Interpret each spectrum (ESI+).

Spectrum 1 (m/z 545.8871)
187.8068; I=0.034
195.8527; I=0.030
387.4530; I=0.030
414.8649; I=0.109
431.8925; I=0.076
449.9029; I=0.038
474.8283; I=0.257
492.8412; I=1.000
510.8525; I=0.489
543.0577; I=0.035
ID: Likely inorganic or metal-containing ion. Retention 512 s.

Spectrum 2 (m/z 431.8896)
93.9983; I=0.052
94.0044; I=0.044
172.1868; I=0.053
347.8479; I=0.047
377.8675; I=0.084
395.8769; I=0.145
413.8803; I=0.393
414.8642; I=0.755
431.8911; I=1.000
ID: Likely inorganic or metal-containing ion. Retention 507 s.

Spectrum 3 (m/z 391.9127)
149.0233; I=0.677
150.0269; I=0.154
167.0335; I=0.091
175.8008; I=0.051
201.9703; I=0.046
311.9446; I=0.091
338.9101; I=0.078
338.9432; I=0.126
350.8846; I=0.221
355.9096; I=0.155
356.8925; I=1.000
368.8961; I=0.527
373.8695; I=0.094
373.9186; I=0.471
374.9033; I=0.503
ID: Likely inorganic or metal-containing ion. Retention 501 s.

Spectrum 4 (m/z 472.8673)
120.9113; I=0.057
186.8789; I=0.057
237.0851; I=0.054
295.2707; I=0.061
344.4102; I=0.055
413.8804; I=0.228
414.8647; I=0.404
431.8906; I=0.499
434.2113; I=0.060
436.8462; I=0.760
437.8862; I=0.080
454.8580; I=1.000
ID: Mass differences fit H2O to 454.8580, 2 H2O to 436.8462. Retention 509 s.

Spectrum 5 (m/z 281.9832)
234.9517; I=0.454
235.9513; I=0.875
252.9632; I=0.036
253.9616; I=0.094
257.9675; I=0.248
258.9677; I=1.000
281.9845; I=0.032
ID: Likely inorganic or metal-containing ion. Retention 489 s.

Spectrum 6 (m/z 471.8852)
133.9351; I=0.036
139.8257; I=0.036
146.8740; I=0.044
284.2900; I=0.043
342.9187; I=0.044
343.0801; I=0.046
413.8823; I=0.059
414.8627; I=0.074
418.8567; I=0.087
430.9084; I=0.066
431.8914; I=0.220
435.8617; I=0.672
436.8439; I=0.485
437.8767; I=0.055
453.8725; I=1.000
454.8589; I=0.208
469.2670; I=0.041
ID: Likely inorganic or metal-containing ion. Retention 492 s.

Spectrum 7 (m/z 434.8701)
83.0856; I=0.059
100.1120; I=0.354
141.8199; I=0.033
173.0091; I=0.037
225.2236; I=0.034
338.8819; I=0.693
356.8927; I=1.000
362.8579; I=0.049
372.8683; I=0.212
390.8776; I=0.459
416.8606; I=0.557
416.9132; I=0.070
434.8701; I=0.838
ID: Likely inorganic or metal-containing ion. Retention 488 s.

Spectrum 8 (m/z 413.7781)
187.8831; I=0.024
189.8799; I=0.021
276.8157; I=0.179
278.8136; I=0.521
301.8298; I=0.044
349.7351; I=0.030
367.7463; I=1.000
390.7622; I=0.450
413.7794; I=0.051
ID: Likely inorganic or metal-containing ion. Retention 486 s.

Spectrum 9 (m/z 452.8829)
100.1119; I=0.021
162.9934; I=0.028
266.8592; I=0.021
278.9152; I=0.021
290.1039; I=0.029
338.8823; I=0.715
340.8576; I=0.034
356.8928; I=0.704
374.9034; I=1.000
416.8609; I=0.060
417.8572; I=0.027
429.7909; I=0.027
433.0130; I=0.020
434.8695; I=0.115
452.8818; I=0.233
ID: Likely inorganic or metal-containing ion. Retention 488 s.

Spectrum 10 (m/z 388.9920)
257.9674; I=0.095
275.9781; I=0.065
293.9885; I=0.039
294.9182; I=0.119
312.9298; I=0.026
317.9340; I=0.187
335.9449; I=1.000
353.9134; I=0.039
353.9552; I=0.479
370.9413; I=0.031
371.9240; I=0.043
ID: Likely inorganic or metal-containing ion. Retention 504 s.

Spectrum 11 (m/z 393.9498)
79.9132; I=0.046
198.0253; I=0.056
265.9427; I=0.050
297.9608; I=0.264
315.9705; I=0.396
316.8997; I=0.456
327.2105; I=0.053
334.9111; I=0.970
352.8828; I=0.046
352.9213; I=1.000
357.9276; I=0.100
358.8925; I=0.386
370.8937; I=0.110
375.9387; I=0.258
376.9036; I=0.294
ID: Likely inorganic or metal-containing ion. Retention 503 s.

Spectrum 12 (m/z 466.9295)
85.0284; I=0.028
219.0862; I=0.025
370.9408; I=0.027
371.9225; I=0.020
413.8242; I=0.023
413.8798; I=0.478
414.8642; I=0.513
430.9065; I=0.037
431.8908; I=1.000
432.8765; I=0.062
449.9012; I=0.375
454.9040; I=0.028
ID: Likely inorganic or metal-containing ion. Retention 495 s.

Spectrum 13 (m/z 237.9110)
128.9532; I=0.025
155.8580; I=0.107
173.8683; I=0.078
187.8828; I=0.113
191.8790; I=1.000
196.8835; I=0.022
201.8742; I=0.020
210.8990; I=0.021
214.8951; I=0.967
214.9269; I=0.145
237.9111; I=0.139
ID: Likely inorganic or metal-containing ion. Retention 487 s.

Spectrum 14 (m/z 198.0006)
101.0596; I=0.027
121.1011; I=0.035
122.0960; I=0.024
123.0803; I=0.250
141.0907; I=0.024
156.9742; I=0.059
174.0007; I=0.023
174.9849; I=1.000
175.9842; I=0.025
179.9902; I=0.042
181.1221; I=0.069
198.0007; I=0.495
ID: Likely metal adduct ion. Retention 489 s.

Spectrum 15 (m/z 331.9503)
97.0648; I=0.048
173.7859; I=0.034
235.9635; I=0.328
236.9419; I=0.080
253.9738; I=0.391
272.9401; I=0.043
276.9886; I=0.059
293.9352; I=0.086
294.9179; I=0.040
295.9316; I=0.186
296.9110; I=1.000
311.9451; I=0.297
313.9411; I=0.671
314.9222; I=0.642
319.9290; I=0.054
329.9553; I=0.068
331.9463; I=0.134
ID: Likely inorganic or metal-containing ion. Retention 498 s.

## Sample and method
MS platform: Q Exactive
Method: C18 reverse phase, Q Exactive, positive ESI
Run type: blank
Study: Lab ETNP 2017 and 2018
